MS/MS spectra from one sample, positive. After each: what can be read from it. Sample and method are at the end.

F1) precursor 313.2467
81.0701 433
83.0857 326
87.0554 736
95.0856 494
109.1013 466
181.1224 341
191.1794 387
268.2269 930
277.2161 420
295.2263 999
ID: By mass alone: 109.1013 C8H13+, 95.0856 C7H11+, 87.0554 C3H7N2O+, 83.0857 C6H11+, 81.0701 C6H9+. RT = 11.2 min

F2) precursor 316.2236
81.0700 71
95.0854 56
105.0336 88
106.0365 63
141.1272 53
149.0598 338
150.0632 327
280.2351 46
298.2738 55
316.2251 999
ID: Tentative composition C18H31NNaO2+. Another ion of the same compound would help confirm this. RT = 11.3 min.
Annotated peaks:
81.0700 C6H9+
95.0854 C7H11+
105.0336 C7H5O+
141.1272 C9H17O+
149.0598 C9H9O2+
316.2251 precursor

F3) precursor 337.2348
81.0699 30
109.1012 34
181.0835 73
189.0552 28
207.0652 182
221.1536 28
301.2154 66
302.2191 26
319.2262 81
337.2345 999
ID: Tentative composition C18H34NaO4+. A better scan would help confirm this. RT = 11.3 min.
Annotated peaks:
81.0699 C6H9+
109.1012 C8H13+
181.0835 C8H14NaO3+
319.2262 C18H32NaO3+ (H2O lost)
337.2345 precursor

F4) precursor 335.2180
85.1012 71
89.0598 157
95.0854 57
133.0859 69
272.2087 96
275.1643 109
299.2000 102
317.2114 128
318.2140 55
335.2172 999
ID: Tentative composition C18H32NaO4+. Another ion of the same compound would help confirm this. RT = 11.3 min.
Annotated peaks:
85.1012 C6H13+
95.0854 C7H11+
335.2172 precursor

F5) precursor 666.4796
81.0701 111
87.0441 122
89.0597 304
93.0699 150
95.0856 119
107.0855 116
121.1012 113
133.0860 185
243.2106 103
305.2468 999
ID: By mass alone: 121.1012 C9H13+, 107.0855 C8H11+, 95.0856 C7H11+, 93.0699 C7H9+, 89.0597 C4H9O2+, 87.0441 C4H7O2+, 81.0701 C6H9+. Possible markers: 89.0597 (polyethylene glycol unit). Tentative formulas, best first: C34H68NO11+, score 0.38. RT = 11.3 min

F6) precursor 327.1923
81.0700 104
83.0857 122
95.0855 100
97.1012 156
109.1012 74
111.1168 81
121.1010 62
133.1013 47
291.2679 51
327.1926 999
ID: C19H28NaO3+; most likely C19H28O3 as [M+Na]+. No structure assigned. Another ion of the same compound would help confirm this. RT = 11.3 min.
Annotated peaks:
81.0700 C6H9+
83.0857 C6H11+
95.0855 C7H11+
97.1012 C7H13+
109.1012 C8H13+
111.1168 C8H15+
121.1010 C9H13+
133.1013 C10H13+
327.1926 precursor

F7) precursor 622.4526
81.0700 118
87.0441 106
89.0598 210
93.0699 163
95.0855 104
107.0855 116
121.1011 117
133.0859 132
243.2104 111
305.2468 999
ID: Tentative formulas, best first: C32H64NO10+, score 0.65. The first would be C32H60O10 as [M+NH4]+. Under C32H64NO10+: fragment formulas: 305.2468 C20H33O2+, 243.2104 C18H27+, 133.0859 C6H13O3+, 121.1011 C9H13+, 107.0855 C8H11+, 95.0855 C7H11+, 93.0699 C7H9+, 89.0598 C4H9O2+, 87.0441 C4H7O2+, 81.0700 C6H9+. RT = 11.3 min

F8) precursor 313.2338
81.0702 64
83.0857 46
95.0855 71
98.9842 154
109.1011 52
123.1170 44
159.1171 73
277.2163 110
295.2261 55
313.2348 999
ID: C16H34NaO4+; most likely C16H34O4 as [M+Na]+. No structure assigned. Another ion of the same compound would help confirm this. RT = 11.4 min.
Annotated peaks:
81.0702 C6H9+
83.0857 C6H11+
95.0855 C7H11+
109.1011 C8H13+
123.1170 C9H15+
295.2261 C16H32NaO3+ (H2O lost)
313.2348 precursor

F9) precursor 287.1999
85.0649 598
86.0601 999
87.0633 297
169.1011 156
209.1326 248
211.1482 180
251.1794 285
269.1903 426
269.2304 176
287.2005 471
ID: Ion formula C19H27O2+; adduct and structure open. Likely class: Steroids and steroid derivatives. RT = 11.4 min.
Possible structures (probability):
CC12CCC3C(=CCC4CC(=O)CCC43C)C1CCC2=O as [M+H]+: 0.10
CC12CCC(O)CC1=CCC1C2CCC2(C)C(=O)CC(O)C12 as [M+H-H2O]+: 0.07
CC12CCC3C(=CC=C4CC(O)CCC43C)C1CCC2=O as [M+H]+: 0.06
CC12CCC3C(CC=C4CC(O)=CCC43C)C1CCC2=O as [M+H]+: 0.05
other: 0.72
Annotated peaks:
85.0649 C5H9O+
169.1011 C13H13+
209.1326 C16H17+ (C3H10O2 lost)
211.1482 C16H19+ (C3H8O2 lost)
251.1794 C19H23+ (2 H2O lost)
269.1903 C19H25O+ (H2O lost)
287.2005 precursor

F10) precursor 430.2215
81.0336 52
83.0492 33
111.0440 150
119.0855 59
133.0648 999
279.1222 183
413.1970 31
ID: Tentative formulas, best first: C24H32NO6+, score 0.85. The first would be C24H28O6 as [M+NH4]+. Under C24H32NO6+: assigned ions: 279.1222 C15H19O5+, 133.0648 C9H9O+, 119.0855 C9H11+, 111.0440 C6H7O2+, 81.0336 C5H5O+. RT = 11.4 min

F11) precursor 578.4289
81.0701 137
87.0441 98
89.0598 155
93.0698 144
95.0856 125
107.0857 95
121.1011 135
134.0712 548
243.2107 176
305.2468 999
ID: By mass alone: 121.1011 C9H13+, 107.0857 C8H11+, 95.0856 C7H11+, 93.0698 C7H9+, 89.0598 C4H9O2+, 87.0441 C4H7O2+, 81.0701 C6H9+. Possible markers: 89.0598 (polyethylene glycol unit). RT = 11.5 min

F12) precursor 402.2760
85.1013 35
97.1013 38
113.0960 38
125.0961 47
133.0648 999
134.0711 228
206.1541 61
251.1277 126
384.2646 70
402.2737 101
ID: C23H36N3O3+; most likely C23H35N3O3 as [M+H]+. No structure assigned. RT = 11.5 min.
Annotated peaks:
125.0961 C8H13O+
133.0648 C9H9O+
206.1541 C13H20NO+
251.1277 C12H17N3O3+•
384.2646 C23H34N3O2+ (H2O lost)
402.2737 precursor

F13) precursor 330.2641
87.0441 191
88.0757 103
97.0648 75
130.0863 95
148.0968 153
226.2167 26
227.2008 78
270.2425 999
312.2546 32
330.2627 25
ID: [M+H]+ of C18H35NO4; a weak lead is 2-[dodecanoyl(2-hydroxyethyl)amino]ethyl acetate, CCCCCCCCCCCC(=O)N(CCO)CCOC(C)=O or something close to it. RT = 11.5 min.
Possible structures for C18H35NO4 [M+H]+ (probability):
2-[dodecanoyl(2-hydroxyethyl)amino]ethyl acetate, CCCCCCCCCCCC(=O)N(CCO)CCOC(C)=O: 0.53
other: 0.47
Annotated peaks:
87.0441 C4H7O2+
88.0757 C4H10NO+
97.0648 C6H9O+
130.0863 C6H12NO2+
148.0968 C6H14NO3+
227.2008 C14H27O2+
270.2425 C16H32NO2+ (C2H4O2 lost)
330.2627 precursor

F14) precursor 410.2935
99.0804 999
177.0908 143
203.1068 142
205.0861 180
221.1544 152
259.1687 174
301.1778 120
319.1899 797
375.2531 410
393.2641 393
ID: Unassigned. RT = 11.6 min

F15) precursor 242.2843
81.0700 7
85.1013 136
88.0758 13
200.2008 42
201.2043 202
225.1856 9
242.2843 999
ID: Ion formula C16H36N+; adduct and structure open. RT = 11.6 min

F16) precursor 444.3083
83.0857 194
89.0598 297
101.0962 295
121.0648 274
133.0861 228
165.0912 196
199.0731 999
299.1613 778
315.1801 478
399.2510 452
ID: Tentative composition C20H47NO7P+. A better scan would help confirm this. RT = 11.6 min.
Annotated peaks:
83.0857 C6H11+
89.0598 C4H9O2+
101.0962 C6H13O+
121.0648 C8H9O+
133.0861 C6H13O3+
165.0912 C10H13O2+
199.0731 C6H16O5P+
299.1613 C12H28O6P+
399.2510 C18H40O7P+ (C2H7N lost)

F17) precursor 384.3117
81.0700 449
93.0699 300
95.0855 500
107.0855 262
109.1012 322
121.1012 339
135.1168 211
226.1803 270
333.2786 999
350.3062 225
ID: Ion formula C22H42NO4+; adduct and structure open. RT = 11.7 min.
Annotated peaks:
81.0700 C6H9+
93.0699 C7H9+
95.0855 C7H11+
107.0855 C8H11+
109.1012 C8H13+
121.1012 C9H13+
135.1168 C10H15+
226.1803 C13H24NO2+

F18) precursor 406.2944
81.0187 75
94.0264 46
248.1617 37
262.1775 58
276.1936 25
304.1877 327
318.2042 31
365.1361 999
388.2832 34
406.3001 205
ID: Tentative composition C24H40NO4+. A better scan would help confirm this. Much of the strong signal is not assigned to this ion. RT = 11.7 min

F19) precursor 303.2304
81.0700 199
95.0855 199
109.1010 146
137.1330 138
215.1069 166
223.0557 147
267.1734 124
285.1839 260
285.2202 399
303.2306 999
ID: Tentative composition C20H31O2+. RT = 11.7 min.
Annotated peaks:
81.0700 C6H9+
95.0855 C7H11+
109.1010 C8H13+
137.1330 C10H17+
285.2202 C20H29O+ (H2O lost)
303.2306 precursor

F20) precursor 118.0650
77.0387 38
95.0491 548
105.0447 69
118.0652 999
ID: Tentative composition C8H8N+. RT = 11.7 min

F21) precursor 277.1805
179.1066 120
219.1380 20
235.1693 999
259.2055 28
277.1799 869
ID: C17H25O3+; most likely C17H24O3 as [M+H]+. No structure assigned. RT = 11.7 min.
Possible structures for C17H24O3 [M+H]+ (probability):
(3,6-ditert-butyl-2-formylphenyl) acetate, CC(=O)Oc1c(C(C)(C)C)ccc(C(C)(C)C)c1C=O: 0.09
(2,6-ditert-butyl-4-formylphenyl) acetate, CC(=O)Oc1c(C(C)(C)C)cc(C=O)cc1C(C)(C)C: 0.04
CC(=O)OC=C1C=C(C(C)(C)C)C(=O)C(C(C)(C)C)=C1: 0.03
other: 0.84
Annotated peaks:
179.1066 C11H15O2+ (C6H10O lost)
235.1693 C15H23O2+ (C2H2O lost)
277.1799 precursor

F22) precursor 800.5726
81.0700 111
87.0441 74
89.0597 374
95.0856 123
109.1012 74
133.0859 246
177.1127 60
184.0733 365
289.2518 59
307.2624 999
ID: By mass alone: 109.1012 C8H13+, 95.0856 C7H11+, 89.0597 C4H9O2+, 87.0441 C4H7O2+, 81.0700 C6H9+. Possible markers: 89.0597 (polyethylene glycol unit). RT = 11.7 min

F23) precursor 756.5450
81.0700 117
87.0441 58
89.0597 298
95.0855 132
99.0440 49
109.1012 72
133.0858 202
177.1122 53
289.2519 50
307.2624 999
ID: By mass alone: 109.1012 C8H13+, 95.0855 C7H11+, 89.0597 C4H9O2+, 87.0441 C4H7O2+, 81.0700 C6H9+. Possible markers: 89.0597 (polyethylene glycol unit). Tentative formulas, best first: C38H78NO13+, score 0.17. RT = 11.8 min

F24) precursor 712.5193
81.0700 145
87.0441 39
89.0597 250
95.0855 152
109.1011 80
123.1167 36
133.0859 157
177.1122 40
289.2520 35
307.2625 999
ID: C36H74NO12+; most likely C36H70O12 as [M+NH4]+. No structure assigned. Likely class: Fatty Acyls. RT = 11.8 min.
Possible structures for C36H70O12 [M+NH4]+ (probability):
CCCCCCC(O)CC=CCCCCCCCC(=O)OCCOCCOCCOCCOCCOCCOCCOCCOCCO (in silico): 0.10
other: 0.90
Annotated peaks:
81.0700 C6H9+
89.0597 C4H9O2+
95.0855 C7H11+
109.1011 C8H13+
133.0859 C6H13O3+
177.1122 C8H17O4+
307.2625 C20H35O2+

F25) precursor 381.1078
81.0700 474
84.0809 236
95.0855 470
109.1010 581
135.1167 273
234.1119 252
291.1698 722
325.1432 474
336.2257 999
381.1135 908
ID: By mass alone: 135.1167 C10H15+, 109.1010 C8H13+, 95.0855 C7H11+, 84.0809 C5H10N+, 81.0700 C6H9+. Possible markers: 84.0809 (lysine or pipecolate immonium). RT = 11.8 min

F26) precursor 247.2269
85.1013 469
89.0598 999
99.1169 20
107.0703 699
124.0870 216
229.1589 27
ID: [M+H]+ of C14H30O3; a weak lead is 2-(2-decoxyethoxy)ethanol, CCCCCCCCCCOCCOCCO or something close to it. RT = 11.8 min.
Possible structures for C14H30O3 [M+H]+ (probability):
2-(2-decoxyethoxy)ethanol, CCCCCCCCCCOCCOCCO: 0.61
2-[2-(8-methylnonoxy)ethoxy]ethanol, CC(C)CCCCCCCOCCOCCO: 0.05
other: 0.34
Annotated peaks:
85.1013 C6H13+
107.0703 C4H11O3+

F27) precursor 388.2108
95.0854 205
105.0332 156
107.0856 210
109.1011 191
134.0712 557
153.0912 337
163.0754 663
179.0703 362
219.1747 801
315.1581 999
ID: Tentative composition C22H30NO5+. A better scan would help confirm this. RT = 11.8 min.
Annotated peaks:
95.0854 C7H11+
105.0332 C7H5O+
107.0856 C8H11+
109.1011 C8H13+
153.0912 C9H13O2+
163.0754 C10H11O2+
179.0703 C10H11O3+
219.1747 C15H23O+
315.1581 C19H23O4+ (C3H7NO lost)

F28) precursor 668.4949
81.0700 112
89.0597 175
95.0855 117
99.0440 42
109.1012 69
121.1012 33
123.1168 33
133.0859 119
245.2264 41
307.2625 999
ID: C34H70NO11+; most likely C34H66O11 as [M+NH4]+. No structure assigned. RT = 11.8 min.
Possible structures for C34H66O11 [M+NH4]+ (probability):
CCCCCCC(O)CC=CCCCCCCCC(=O)OCCOCCOCCOCCOCCOCCOCCOCCO (in silico): 0.12
other: 0.88
Annotated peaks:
81.0700 C6H9+
89.0597 C4H9O2+
95.0855 C7H11+
99.0440 C5H7O2+
109.1012 C8H13+
133.0859 C6H13O3+
245.2264 C18H29+
307.2625 C20H35O2+

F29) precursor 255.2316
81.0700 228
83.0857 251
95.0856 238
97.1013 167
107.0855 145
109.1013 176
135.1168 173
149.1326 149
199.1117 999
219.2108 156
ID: Ion formula C16H31O2+; adduct and structure open. RT = 11.9 min.
Annotated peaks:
81.0700 C6H9+
83.0857 C6H11+
95.0856 C7H11+
97.1013 C7H13+
107.0855 C8H11+
109.1013 C8H13+
135.1168 C10H15+
219.2108 C16H27+ (2 H2O lost)

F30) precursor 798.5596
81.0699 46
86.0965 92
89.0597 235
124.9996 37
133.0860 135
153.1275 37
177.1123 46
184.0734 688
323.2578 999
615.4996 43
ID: By mass alone: 89.0597 C4H9O2+, 86.0965 C5H12N+. Possible markers: 89.0597 (polyethylene glycol unit). RT = 11.9 min

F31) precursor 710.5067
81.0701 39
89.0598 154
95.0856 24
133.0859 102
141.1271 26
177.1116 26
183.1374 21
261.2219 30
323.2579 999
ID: By mass alone: 89.0598 C4H9O2+. Possible markers: 89.0598 (polyethylene glycol unit). RT = 12.0 min

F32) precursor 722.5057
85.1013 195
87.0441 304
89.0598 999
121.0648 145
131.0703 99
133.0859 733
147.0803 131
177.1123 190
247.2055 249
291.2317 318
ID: [M+NH4]+ of C37H68O12; a weak lead is CCCCCCCCCc1ccc(OCCOCCOCCOCCOCCOCCOCCOCCOCCOCCOCCO)cc1 or something close to it. RT = 12.0 min.
Possible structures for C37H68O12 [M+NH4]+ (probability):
CCCCCCCCCc1ccc(OCCOCCOCCOCCOCCOCCOCCOCCOCCOCCOCCO)cc1: 0.37
CCCCCCC(C)(C)c1ccc(OCCOCCOCCOCCOCCOCCOCCOCCOCCOCCOCCO)cc1: 0.11
CCC(C)CCC(CC)c1ccc(OCCOCCOCCOCCOCCOCCOCCOCCOCCOCCOCCO)cc1: 0.06
other: 0.46
Annotated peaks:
85.1013 C6H13+
87.0441 C4H7O2+
89.0598 C4H9O2+
121.0648 C8H9O+
131.0703 C6H11O3+
133.0859 C6H13O3+
147.0803 C10H11O+
177.1123 C8H17O4+
247.2055 C17H27O+
291.2317 C19H31O2+

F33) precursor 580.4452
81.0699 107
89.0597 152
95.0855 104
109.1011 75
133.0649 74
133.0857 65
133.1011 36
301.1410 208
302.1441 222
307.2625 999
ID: By mass alone: 109.1011 C8H13+, 95.0855 C7H11+, 89.0597 C4H9O2+, 81.0699 C6H9+. Possible markers: 89.0597 (polyethylene glycol unit). RT = 12.0 min

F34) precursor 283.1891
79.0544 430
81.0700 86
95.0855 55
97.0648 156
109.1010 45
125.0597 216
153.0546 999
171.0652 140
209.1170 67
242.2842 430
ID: By mass alone: 95.0855 C7H11+, 81.0700 C6H9+, 79.0544 C6H7+. RT = 12.2 min
